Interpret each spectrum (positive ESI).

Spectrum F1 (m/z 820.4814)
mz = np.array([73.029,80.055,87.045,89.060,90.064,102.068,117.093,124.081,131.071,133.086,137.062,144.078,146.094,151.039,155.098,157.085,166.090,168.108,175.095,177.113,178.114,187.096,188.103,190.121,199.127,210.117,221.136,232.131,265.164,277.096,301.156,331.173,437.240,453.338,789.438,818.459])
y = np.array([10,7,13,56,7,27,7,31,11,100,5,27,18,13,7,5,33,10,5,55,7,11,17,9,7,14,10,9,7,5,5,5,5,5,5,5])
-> Low-mass fragments fit 89.060 C4H9O2+, 87.045 C4H7O2+, 73.029 C3H5O2+. Often a marker: 89.060 (polyethylene glycol unit); isomers are possible. No confident formula. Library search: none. It comes off at 3.6 min.

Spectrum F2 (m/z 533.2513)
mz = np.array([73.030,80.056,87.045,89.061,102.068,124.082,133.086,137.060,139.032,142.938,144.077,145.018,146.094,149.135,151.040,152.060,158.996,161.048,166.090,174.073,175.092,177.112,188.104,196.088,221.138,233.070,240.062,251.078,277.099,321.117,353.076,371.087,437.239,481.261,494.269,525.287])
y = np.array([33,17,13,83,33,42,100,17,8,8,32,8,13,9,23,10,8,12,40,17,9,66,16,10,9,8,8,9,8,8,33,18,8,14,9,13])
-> Low-mass fragments fit 144.077 C5H10N3O2+, 89.061 C4H9O2+, 87.045 C4H7O2+. Often a marker: 89.061 (polyethylene glycol unit); isomers are possible. No confident formula. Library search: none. It comes off at 3.7 min.

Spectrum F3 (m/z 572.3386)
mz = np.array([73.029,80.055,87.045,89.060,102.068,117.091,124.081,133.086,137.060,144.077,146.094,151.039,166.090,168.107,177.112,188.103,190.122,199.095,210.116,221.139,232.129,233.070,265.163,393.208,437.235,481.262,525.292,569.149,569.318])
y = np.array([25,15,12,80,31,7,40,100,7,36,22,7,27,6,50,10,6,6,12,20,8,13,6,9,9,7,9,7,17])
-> Low-mass fragments fit 144.077 C5H10N3O2+, 89.060 C4H9O2+, 87.045 C4H7O2+, 73.029 C3H5O2+. Often a marker: 89.060 (polyethylene glycol unit); isomers are possible. No confident formula. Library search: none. It comes off at 3.8 min.

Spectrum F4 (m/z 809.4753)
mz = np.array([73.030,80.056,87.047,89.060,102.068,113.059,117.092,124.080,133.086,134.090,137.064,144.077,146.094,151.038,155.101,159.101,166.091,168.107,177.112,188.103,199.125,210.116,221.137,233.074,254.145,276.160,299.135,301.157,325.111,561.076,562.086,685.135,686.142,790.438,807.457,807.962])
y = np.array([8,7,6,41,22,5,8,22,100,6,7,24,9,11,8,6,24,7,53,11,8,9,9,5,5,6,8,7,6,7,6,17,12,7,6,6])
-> Low-mass fragments fit 144.077 C5H10N3O2+, 117.092 C6H13O2+, 89.060 C4H9O2+. Often a marker: 89.060 (polyethylene glycol unit); isomers are possible. No confident formula. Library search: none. It comes off at 3.8 min.

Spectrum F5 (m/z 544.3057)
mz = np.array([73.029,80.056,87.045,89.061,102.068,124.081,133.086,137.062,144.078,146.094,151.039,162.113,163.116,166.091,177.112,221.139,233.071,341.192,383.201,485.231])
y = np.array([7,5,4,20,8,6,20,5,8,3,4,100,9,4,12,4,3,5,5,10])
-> Low-mass fragments fit 89.061 C4H9O2+, 73.029 C3H5O2+. Often a marker: 89.061 (polyethylene glycol unit); isomers are possible. No confident formula. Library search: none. It comes off at 3.8 min.

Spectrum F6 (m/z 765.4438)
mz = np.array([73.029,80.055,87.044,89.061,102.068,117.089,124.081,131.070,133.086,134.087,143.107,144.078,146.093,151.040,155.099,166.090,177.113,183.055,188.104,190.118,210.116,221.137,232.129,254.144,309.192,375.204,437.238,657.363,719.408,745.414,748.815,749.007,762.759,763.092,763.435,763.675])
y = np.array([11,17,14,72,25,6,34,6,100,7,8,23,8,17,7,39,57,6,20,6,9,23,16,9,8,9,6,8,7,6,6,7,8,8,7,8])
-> Low-mass fragments fit 146.093 C5H12N3O2+, 143.107 C8H15O2+, 89.061 C4H9O2+, 87.044 C4H7O2+, 73.029 C3H5O2+. Often a marker: 89.061 (polyethylene glycol unit); isomers are possible. No confident formula. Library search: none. It comes off at 3.9 min.

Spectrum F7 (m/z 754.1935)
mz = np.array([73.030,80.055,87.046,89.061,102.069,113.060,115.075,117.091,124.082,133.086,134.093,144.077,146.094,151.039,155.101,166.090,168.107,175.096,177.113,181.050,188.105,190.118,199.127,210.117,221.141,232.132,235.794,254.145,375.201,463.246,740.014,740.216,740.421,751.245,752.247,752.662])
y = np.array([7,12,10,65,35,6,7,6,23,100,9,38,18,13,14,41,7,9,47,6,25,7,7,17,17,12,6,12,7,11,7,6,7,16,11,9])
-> Low-mass fragments fit 144.077 C5H10N3O2+, 89.061 C4H9O2+. Often a marker: 89.061 (polyethylene glycol unit); isomers are possible. No confident formula. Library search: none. It comes off at 3.9 min.

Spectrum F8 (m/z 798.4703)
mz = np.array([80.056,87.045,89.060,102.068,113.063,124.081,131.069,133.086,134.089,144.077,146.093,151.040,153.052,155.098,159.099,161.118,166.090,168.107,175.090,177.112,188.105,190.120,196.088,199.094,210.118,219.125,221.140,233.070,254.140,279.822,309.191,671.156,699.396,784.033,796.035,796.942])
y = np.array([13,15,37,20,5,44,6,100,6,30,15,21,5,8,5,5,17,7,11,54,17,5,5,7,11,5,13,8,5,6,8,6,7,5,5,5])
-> Low-mass fragments fit 161.118 C8H17O3+, 146.093 C5H12N3O2+, 144.077 C5H10N3O2+, 133.086 C6H13O3+, 89.060 C4H9O2+, 87.045 C4H7O2+. Often a marker: 133.086 (polyethylene glycol unit), 89.060 (polyethylene glycol unit); isomers are possible. No confident formula. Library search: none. It comes off at 3.9 min.

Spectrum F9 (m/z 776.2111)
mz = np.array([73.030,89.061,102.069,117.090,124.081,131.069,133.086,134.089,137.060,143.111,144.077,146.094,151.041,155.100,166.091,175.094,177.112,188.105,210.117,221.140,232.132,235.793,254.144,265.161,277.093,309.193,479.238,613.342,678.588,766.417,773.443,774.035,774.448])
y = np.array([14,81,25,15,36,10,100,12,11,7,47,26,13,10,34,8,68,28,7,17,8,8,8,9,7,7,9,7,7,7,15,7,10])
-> Low-mass fragments fit 144.077 C5H10N3O2+, 89.061 C4H9O2+. Often a marker: 89.061 (polyethylene glycol unit); isomers are possible. No confident formula. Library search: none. It comes off at 3.9 min.

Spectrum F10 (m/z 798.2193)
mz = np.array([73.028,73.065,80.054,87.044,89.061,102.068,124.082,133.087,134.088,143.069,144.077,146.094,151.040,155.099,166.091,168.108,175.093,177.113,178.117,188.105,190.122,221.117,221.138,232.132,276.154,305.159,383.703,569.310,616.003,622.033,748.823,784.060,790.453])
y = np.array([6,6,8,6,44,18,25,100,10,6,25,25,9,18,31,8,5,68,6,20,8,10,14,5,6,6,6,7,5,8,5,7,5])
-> Low-mass fragments fit 144.077 C5H10N3O2+, 133.087 C6H13O3+, 87.044 C4H7O2+, 73.065 C4H9O+, 73.028 C3H5O2+. Often a marker: 133.087 (polyethylene glycol unit); isomers are possible. No confident formula. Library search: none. It comes off at 3.9 min.

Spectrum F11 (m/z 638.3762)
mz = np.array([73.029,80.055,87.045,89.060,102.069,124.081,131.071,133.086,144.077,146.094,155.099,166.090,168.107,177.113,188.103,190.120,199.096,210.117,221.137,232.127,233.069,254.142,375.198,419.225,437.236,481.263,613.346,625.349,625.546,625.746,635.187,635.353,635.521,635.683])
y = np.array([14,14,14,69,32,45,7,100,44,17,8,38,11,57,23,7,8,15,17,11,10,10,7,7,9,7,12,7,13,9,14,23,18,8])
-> Low-mass fragments fit 144.077 C5H10N3O2+, 131.071 C6H11O3+, 89.060 C4H9O2+, 87.045 C4H7O2+, 73.029 C3H5O2+. Often a marker: 89.060 (polyethylene glycol unit); isomers are possible. No confident formula. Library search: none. It comes off at 4.0 min.

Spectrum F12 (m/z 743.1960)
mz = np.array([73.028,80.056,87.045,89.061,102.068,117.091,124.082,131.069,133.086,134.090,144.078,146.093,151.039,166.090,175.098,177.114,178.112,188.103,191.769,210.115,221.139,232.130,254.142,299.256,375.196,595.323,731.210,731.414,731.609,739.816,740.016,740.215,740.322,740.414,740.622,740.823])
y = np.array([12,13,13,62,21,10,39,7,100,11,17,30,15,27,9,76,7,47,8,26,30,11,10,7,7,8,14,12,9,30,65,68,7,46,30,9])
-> Low-mass fragments fit 146.093 C5H12N3O2+, 89.061 C4H9O2+, 87.045 C4H7O2+, 73.028 C3H5O2+. Often a marker: 89.061 (polyethylene glycol unit); isomers are possible. No confident formula. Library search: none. It comes off at 4.0 min.

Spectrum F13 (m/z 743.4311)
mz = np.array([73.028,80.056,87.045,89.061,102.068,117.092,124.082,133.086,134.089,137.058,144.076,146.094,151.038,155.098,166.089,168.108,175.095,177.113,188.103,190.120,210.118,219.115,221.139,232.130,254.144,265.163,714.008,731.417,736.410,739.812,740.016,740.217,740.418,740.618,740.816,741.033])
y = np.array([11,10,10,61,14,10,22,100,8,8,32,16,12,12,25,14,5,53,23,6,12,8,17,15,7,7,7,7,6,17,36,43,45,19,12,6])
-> Low-mass fragments fit 117.092 C6H13O2+, 89.061 C4H9O2+, 87.045 C4H7O2+, 73.028 C3H5O2+. Often a marker: 89.061 (polyethylene glycol unit); isomers are possible. No confident formula. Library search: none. It comes off at 4.0 min.

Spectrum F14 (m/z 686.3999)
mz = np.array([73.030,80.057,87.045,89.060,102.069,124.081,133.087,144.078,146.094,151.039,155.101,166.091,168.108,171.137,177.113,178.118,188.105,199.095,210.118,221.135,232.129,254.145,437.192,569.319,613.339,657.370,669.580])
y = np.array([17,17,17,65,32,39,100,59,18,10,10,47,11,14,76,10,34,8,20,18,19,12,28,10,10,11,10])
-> Low-mass fragments fit 133.087 C6H13O3+, 89.060 C4H9O2+, 87.045 C4H7O2+. Often a marker: 133.087 (polyethylene glycol unit), 89.060 (polyethylene glycol unit); isomers are possible. No confident formula. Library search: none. It comes off at 4.1 min.

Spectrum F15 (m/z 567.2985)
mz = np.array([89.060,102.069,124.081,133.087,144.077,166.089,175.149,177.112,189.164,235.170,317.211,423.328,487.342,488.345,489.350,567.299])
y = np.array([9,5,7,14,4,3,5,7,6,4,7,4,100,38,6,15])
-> Neutral losses: SO3 to 487.342. Low-mass fragments fit 133.087 C6H13O3+, 89.060 C4H9O2+. No confident formula. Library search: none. It comes off at 4.3 min.

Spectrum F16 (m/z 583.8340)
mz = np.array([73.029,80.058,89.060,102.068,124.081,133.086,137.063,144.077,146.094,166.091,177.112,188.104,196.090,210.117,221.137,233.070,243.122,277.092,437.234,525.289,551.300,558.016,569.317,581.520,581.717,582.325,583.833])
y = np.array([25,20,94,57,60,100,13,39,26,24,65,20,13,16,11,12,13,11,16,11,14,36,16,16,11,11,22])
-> Low-mass fragments fit 144.077 C5H10N3O2+, 89.060 C4H9O2+, 73.029 C3H5O2+. Often a marker: 89.060 (polyethylene glycol unit); isomers are possible. No confident formula. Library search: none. It comes off at 4.5 min.
